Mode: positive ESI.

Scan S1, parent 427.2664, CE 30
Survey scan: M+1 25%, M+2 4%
427.2667 100 C21H40NaO7+ precursor
110.0361 4 C6H6O2+•
89.0596 4 C4H9O2+
87.0442 2 C4H7O2+
73.0289 2 C3H5O2+
133.0858 2
102.0676 1
337.2343 1 C18H34NaO4+ loss of C3H6O3
59.0497 1 C3H7O+
88.0232 1
177.1123 1 C8H17O4+
193.0498 1
95.0853 1 C7H11+
237.0747 1
149.0234 1 C8H5O3+
410.8816 1
80.0548 1
180.1028 1
Assignment: Likely the lipid MG 18:1;O3 (C21H40O7, [M+Na]+). This ion alone may not settle the call. It comes off at 11.1 min.

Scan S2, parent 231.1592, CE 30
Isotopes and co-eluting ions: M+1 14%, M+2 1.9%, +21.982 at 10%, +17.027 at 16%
174.1277 100
167.1432 39 C11H19O+ loss of CH2O2 + H2O
149.1326 32 C11H17+ loss of CH6O4
81.0703 23 C6H9+
83.0857 22 C6H11+
143.9409 14
93.0694 13 C7H9+
104.8979 12
Assignment: Ion C12H23O4+, likely [M+H]+ of C12H22O4; structure open. Class: Fatty Acyls. It comes off at 11.5 min.
Chance of each structure for C12H22O4 [M+H]+: Dodecanedioic acid, O=C(O)CCCCCCCCCCC(=O)O (33%); something else (67%)

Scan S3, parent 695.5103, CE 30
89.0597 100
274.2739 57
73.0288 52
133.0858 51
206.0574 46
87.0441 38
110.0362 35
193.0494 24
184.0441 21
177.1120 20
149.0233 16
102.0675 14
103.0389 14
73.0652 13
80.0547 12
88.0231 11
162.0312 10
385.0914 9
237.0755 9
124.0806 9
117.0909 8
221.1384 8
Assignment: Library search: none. No confident formula. Fragments with one fitting formula: 117.0909 C6H13O2+, 103.0389 C4H7O3+, 89.0597 C4H9O2+, 87.0441 C4H7O2+, 73.0652 C4H9O+, 73.0288 C3H5O2+. The spectrum may be mixed. It comes off at 12.0 min.

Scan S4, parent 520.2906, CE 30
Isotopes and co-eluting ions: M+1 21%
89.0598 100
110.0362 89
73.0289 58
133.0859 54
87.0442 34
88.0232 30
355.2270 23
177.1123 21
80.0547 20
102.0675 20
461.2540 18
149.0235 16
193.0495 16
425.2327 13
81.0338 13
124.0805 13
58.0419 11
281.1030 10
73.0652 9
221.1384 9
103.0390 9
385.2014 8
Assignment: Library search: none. Candidate ion formulas, none certain: C28H42NO8+ (86% of fragment height). Assuming C28H42NO8+: main product ions: 461.2540 C26H37O7+, 425.2327 C26H33O5+, 385.2014 C23H29O5+, 355.2270 C23H31O3+, 281.1030 C14H17O6+, 193.0495 C10H9O4+, 149.0235 C8H5O3+, 103.0390 C4H7O3+, 87.0442 C4H7O2+, 81.0338 C5H5O+, 73.0652 C4H9O+, 73.0289 C3H5O2+. It comes off at 11.7 min.

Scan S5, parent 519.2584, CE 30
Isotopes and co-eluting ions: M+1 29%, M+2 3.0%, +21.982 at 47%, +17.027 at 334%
95.0491 100 C6H7O+
89.0598 98 C4H9O2+
73.0288 67 C3H5O2+
133.0858 57
87.0441 51 C4H7O2+
423.2163 35 C26H31O5+ loss of C2H8O4
110.0361 28 C6H6O2+•
177.1122 27 C8H17O4+
80.0547 23
193.0497 20 C10H9O4+
353.2106 18 C23H29O3+
483.2388 17 C28H35O7+ loss of 2 H2O
102.0676 17
363.1958 14
124.0806 14
237.0756 13 C12H13O5+
58.0419 13
103.0390 12 C4H7O3+
88.0231 11
221.1375 11 C10H21O5+
381.2061 10 C24H29O4+
405.2047 10 C26H29O4+
Assignment: Ion C28H39O9+, likely [M+H]+ of C28H38O9; structure open. It comes off at 11.4 min.

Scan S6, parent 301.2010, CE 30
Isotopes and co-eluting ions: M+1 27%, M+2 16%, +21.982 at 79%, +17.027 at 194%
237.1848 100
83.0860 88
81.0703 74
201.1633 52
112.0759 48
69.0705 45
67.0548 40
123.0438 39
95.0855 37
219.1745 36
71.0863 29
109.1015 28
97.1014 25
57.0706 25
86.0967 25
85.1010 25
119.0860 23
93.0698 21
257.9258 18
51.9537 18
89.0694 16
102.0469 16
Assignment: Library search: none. No confident formula. Mass differences fit CH2O2 + H2O to 237.1848. Fragments with one fitting formula: 112.0759 C6H10NO+, 109.1015 C8H13+, 97.1014 C7H13+, 95.0855 C7H11+, 93.0698 C7H9+, 86.0967 C5H12N+, 85.1010 C6H13+, 83.0860 C6H11+, 81.0703 C6H9+, 71.0863 C5H11+, 69.0705 C5H9+, 67.0548 C5H7+, 57.0706 C4H9+. It comes off at 11.7 min.

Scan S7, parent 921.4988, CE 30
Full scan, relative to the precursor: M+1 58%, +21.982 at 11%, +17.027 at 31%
461.2533 100 C26H37O7+
355.2269 96 C23H31O3+
425.2319 64 C26H33O5+
89.0598 38
303.1584 35 C18H23O4+
81.0338 27 C5H5O+
385.2011 27 C23H29O5+
273.1850 24 C18H25O2+
443.2424 22 C26H35O6+
171.1169 21 C13H15+
157.1014 19 C12H13+
87.0441 19 C4H7O2+
367.1904 18 C23H27O4+
133.0858 18
257.1537 16 C17H21O2+
407.2218 16 C26H31O4+
365.2116 16 C24H29O3+
110.0362 15 C6H6O2+•
243.1374 15 C16H19O2+
73.0289 15 C3H5O2+
197.1324 15 C15H17+
225.1276 15 C16H17O+
Assignment: Best ion formula, uncertain: C52H73O14+. It comes off at 11.7 min.

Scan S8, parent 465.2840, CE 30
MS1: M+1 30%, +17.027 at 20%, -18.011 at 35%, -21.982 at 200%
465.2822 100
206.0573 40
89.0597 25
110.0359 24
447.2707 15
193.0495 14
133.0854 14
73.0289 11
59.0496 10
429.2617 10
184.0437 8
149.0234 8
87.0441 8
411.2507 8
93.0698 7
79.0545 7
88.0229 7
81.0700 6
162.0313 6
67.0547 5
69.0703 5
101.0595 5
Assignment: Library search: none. Candidate ion formulas, none certain: C24H42NaO7+ (92% of fragment height). Mass differences fit 2 H2O to 429.2617. Fragments with one fitting formula: 101.0595 C5H9O2+, 93.0698 C7H9+, 89.0597 C4H9O2+, 87.0441 C4H7O2+, 81.0700 C6H9+, 79.0545 C6H7+, 73.0289 C3H5O2+, 69.0703 C5H9+, 67.0547 C5H7+, 59.0496 C3H7O+. It comes off at 11.8 min.

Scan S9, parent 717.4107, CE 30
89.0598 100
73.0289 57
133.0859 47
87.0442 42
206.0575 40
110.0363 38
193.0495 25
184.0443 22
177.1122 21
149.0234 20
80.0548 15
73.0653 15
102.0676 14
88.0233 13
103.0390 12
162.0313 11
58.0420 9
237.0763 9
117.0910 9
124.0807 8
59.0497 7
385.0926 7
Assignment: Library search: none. No confident formula. Fragments with one fitting formula: 117.0910 C6H13O2+, 103.0390 C4H7O3+, 89.0598 C4H9O2+, 87.0442 C4H7O2+, 73.0653 C4H9O+, 73.0289 C3H5O2+, 59.0497 C3H7O+. It comes off at 12.0 min.

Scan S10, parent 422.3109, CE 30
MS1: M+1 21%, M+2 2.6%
277.2163 100 C18H29O2+
173.1175 78 C9H17O3+
81.0701 68 C6H9+
215.1642 61 C12H23O3+
123.1167 60 C9H15+
67.0548 54 C5H7+
295.2271 49 C18H31O3+
189.1115 45 C9H17O4+
97.1012 42 C7H13+
125.0958 41 C8H13O+
195.1382 39 C12H19O2+
110.0364 31 C6H6O2+•
99.0805 31 C6H11O+
71.0859 31 C5H11+
109.1015 25 C8H13+
83.0856 25 C6H11+
95.0854 25 C7H11+
151.1120 24 C10H15O+
89.0597 23 C4H9O2+
107.0855 23 C8H11+
93.0698 22 C7H9+
179.1424 20 C12H19O+
Assignment: Likely the lipid MG 18:1;O3 (C21H40O7, [M+NH4]+). It comes off at 11.1 min.

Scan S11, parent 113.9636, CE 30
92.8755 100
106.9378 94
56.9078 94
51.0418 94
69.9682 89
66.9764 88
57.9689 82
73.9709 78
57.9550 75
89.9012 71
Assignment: Reads as inorganic or metal-containing ion. The spectrum may be mixed. It comes off at 11.3 min.

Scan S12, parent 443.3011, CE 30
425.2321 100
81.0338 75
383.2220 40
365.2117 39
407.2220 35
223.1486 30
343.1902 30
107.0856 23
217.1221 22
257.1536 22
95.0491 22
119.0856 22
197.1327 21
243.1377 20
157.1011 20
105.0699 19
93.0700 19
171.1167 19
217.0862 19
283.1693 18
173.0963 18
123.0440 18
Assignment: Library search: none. No confident formula. Fragments with one fitting formula: 171.1167 C13H15+, 157.1011 C12H13+, 123.0440 C7H7O2+, 119.0856 C9H11+, 107.0856 C8H11+, 105.0699 C8H9+, 95.0491 C6H7O+, 93.0700 C7H9+, 81.0338 C5H5O+. The spectrum may be mixed. It comes off at 11.7 min.

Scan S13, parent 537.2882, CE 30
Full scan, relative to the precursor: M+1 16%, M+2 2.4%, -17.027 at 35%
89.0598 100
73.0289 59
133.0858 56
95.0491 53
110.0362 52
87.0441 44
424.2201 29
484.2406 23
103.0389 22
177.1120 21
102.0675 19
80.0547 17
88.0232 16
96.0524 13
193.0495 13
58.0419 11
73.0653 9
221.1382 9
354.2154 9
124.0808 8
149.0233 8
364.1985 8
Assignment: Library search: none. No confident formula. Fragments with one fitting formula: 103.0389 C4H7O3+, 95.0491 C6H7O+, 89.0598 C4H9O2+, 87.0441 C4H7O2+, 73.0653 C4H9O+, 73.0289 C3H5O2+. It comes off at 11.4 min.

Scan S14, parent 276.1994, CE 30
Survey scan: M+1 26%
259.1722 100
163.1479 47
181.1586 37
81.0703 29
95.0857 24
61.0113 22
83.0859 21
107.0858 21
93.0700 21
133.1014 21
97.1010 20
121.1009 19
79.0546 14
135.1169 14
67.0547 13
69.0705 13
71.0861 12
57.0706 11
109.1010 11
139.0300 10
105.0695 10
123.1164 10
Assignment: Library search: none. Candidate ion formulas, none certain: C14H30NO2S+ (93% of fragment height). If right, neutral C14H29NO2S, [M+H]+. Assuming C14H30NO2S+: peaks explained: 259.1722 C14H27O2S+, 181.1586 C12H21O+, 163.1479 C12H19+, 135.1169 C10H15+, 123.1164 C9H15+, 121.1009 C9H13+, 109.1010 C8H13+, 107.0858 C8H11+, 105.0695 C8H9+, 97.1010 C7H13+, 95.0857 C7H11+, 93.0700 C7H9+, 83.0859 C6H11+, 81.0703 C6H9+, 79.0546 C6H7+, 71.0861 C5H11+, 69.0705 C5H9+, 67.0547 C5H7+, 61.0113 C2H5S+, 57.0706 C4H9+. Mass differences fit NH3 to 259.1722. It comes off at 11.8 min.

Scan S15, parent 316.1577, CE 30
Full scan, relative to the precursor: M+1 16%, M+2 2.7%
140.0374 100 C3H10NO3S+
81.0701 20 C6H9+
133.0647 19 C9H9O+
107.0491 18 C7H7O+
93.0698 16 C7H9+
107.0854 16 C8H11+
299.1278 14
67.0547 14 C5H7+
79.0545 12 C6H7+
281.1169 9
316.1580 8 C15H26NO4S+ precursor
149.1324 8 C11H17+
177.1271 6 C12H17O+
263.1066 5
121.1011 4 C9H13+
95.0854 4 C7H11+
69.0703 3
91.0543 3
109.1009 3
105.0697 2
135.1167 2
145.0648 2
Assignment: Best ion formula, uncertain: C15H26NO4S+. It comes off at 11.0 min.

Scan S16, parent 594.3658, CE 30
89.0598 100 C4H9O2+
133.0859 56
73.0289 45 C3H5O2+
87.0442 39 C4H7O2+
103.0390 34 C4H7O3+
177.1122 27 C8H17O4+
102.0675 16
80.0548 15
345.1805 13
73.0652 12 C4H9O+
221.1386 11 C10H21O5+
470.2649 11
199.1256 10
124.0807 10
131.0703 8 C6H11O3+
117.0909 7 C6H13O2+
58.0420 6
243.1513 6
59.0498 5 C3H7O+
155.0991 4
265.1635 4 C12H25O6+
146.0939 4
Assignment: Best ion formula, uncertain: C25H56NO14+. The spectrum may be mixed. It comes off at 10.8 min.
Chance of each structure for C25H52O14 [M+NH4]+: OCCOCCOCCOCCOCCOCCOCOCCOCCOCCOCCOCCOCCO (in silico) (11%); something else (89%)

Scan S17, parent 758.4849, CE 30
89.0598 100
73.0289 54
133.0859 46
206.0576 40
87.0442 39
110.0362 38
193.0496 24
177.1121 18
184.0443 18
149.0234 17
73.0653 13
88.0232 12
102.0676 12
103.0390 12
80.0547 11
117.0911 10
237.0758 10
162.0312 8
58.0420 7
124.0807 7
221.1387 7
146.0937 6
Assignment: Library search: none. Candidate ion formulas, none certain: C43H68NO10+ (85% of fragment height). Fragments with one fitting formula: 117.0911 C6H13O2+, 103.0390 C4H7O3+, 89.0598 C4H9O2+, 87.0442 C4H7O2+, 73.0653 C4H9O+, 73.0289 C3H5O2+. It comes off at 12.0 min.

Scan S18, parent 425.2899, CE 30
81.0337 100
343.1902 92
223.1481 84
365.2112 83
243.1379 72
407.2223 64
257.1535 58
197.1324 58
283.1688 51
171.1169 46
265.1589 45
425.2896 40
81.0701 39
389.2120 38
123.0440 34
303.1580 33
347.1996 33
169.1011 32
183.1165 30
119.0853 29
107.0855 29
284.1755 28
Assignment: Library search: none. No confident formula. Fragments with one fitting formula: 171.1169 C13H15+, 169.1011 C13H13+, 123.0440 C7H7O2+, 119.0853 C9H11+, 107.0855 C8H11+, 81.0701 C6H9+, 81.0337 C5H5O+. The spectrum may be mixed. It comes off at 11.7 min.

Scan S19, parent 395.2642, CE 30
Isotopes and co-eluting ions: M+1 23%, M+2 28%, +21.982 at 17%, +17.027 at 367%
59.0497 100 C3H7O+
87.0441 37 C4H7O2+
117.0909 31 C6H13O2+
175.1327 12 C9H19O3+
57.0341 5 C3H5O+
206.0570 3
359.2224 2
377.2336 2
233.1749 2
81.0703 2
115.0754 2
341.2119 2
101.0961 2
99.0804 2
203.1274 1
60.0532 1
119.0854 1
95.0854 1
193.0490 1
Assignment: Best ion formula, uncertain: C19H39O8+. It comes off at 11.8 min.

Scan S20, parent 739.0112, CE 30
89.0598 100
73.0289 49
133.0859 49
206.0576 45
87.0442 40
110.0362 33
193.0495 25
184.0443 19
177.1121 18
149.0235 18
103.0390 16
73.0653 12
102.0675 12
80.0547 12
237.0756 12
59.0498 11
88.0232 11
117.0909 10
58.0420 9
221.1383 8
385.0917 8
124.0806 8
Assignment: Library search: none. No confident formula. Fragments with one fitting formula: 117.0909 C6H13O2+, 103.0390 C4H7O3+, 89.0598 C4H9O2+, 87.0442 C4H7O2+, 73.0653 C4H9O+, 73.0289 C3H5O2+, 59.0498 C3H7O+. It comes off at 12.0 min.

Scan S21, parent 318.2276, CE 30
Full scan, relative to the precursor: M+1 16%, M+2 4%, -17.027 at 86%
140.0375 100
95.0855 56 C7H11+
237.1849 46 C15H25O2+ loss of CH7NO3
81.0700 32 C6H9+
67.0547 19 C5H7+
201.1637 16 C15H21+
69.0705 15 C5H9+
109.1013 14 C8H13+
219.1754 12 C15H23O+ loss of CH9NO4
283.1909 8 C16H27O4+ loss of H2O + NH3
121.1012 7 C9H13+
133.1014 6
55.0548 6 C4H7+
135.1167 6 C10H15+
83.0859 6 C6H11+
89.0600 5 C4H9O2+
131.0858 4 C10H11+
93.0701 4
119.0850 4
91.0542 4
161.1327 4
123.1170 3
Assignment: Ion C16H32NO5+, likely [M+NH4]+ of C16H28O5; structure open. A better scan would help confirm this. It comes off at 11.7 min.

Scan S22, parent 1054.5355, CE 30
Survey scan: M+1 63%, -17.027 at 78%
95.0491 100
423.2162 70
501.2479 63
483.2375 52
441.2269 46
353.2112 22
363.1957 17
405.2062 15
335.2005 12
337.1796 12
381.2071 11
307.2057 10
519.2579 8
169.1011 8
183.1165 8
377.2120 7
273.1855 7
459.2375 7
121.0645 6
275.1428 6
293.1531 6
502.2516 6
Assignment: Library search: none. No confident formula. Fragments with one fitting formula: 169.1011 C13H13+, 95.0491 C6H7O+. It comes off at 11.4 min.

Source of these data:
Mass spectrometer: Thermo Scientific Q Exactive Plus
Repository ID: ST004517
